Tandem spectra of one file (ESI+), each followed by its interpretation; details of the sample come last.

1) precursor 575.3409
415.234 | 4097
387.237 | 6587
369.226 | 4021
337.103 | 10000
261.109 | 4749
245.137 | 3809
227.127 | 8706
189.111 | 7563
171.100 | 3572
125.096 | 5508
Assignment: Composition C29H51O11+; not identified further. Likely class: Glycerolipids. RT 5.7 min.
Peak formulas, by exact mass: m/z 125.096 C8H13O+; m/z 171.100 C9H15O3+; m/z 189.111 C9H17O4+; m/z 227.127 C12H19O4+; m/z 245.137 C12H21O5+; m/z 261.109 C15H17O4+; m/z 369.226 C20H33O6+; m/z 387.237 C20H35O7+; m/z 415.234 C21H35O8+

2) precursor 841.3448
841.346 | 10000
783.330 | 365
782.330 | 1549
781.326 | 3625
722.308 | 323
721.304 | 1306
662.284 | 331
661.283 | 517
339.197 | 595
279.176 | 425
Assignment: Neutral losses: C2H4O2 to 781.326, C6H12O6 to 661.283. RT 5.7 min.

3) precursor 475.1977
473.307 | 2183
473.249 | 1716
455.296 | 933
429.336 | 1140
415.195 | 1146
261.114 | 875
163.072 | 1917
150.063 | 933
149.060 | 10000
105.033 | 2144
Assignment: Ion C25H31O9+, likely [M+H]+ of C25H30O9; structure open. Likely class: Benzene and substituted derivatives. This ion alone may not settle the call. RT 5.7 min.
Peak formulas, by exact mass: m/z 105.033 C7H5O+; m/z 149.060 C9H9O2+; m/z 261.114 C15H17O4+

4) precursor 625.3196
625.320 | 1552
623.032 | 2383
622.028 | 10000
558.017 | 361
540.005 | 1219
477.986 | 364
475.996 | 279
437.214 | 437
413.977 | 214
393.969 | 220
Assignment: Tentative composition C30H50NaO12+. This scan alone may not settle the call. Much of the strong signal is not assigned to this ion. RT 5.8 min.

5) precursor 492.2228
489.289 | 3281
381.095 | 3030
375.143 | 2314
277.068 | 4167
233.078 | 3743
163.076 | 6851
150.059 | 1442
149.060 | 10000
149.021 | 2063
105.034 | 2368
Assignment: Ion C25H34NO9+, likely [M+NH4]+ of C25H30O9; structure open. Likely class: Benzene and substituted derivatives. This ion alone may not settle the call. RT 5.7 min.
Peak formulas, by exact mass: m/z 105.034 C7H5O+; m/z 149.060 C9H9O2+; m/z 163.076 C10H11O2+; m/z 277.068 C14H13O6+; m/z 375.143 C20H23O7+

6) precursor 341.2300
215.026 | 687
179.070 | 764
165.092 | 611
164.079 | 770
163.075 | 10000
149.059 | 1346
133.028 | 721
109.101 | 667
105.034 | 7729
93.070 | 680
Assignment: Unknown. RT 5.8 min.

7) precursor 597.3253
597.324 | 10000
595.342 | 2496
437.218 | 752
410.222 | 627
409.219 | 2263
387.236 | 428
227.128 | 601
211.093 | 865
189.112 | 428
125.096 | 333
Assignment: Composition C29H50NaO11+; not identified further. Likely class: Glycerolipids. RT 5.7 min.
Peak formulas, by exact mass: m/z 125.096 C8H13O+; m/z 189.112 C9H17O4+; m/z 211.093 C9H16NaO4+; m/z 437.218 C21H34NaO8+; m/z 597.324 precursor

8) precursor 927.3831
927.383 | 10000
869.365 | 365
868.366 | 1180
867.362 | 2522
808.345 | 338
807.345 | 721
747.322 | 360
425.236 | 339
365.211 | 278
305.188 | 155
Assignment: Neutral losses: C2H4O2 to 867.362, C6H12O6 to 747.322. RT 5.9 min.

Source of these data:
Organism: Homo sapiens
Mass spectrometer: maXis
Preparation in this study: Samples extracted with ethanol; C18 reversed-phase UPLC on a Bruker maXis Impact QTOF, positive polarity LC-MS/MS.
Method: C18 RP-UPLC maXis Impact positive mode
Clinical group: healthy late preterm infant
Material: skin swab
Repository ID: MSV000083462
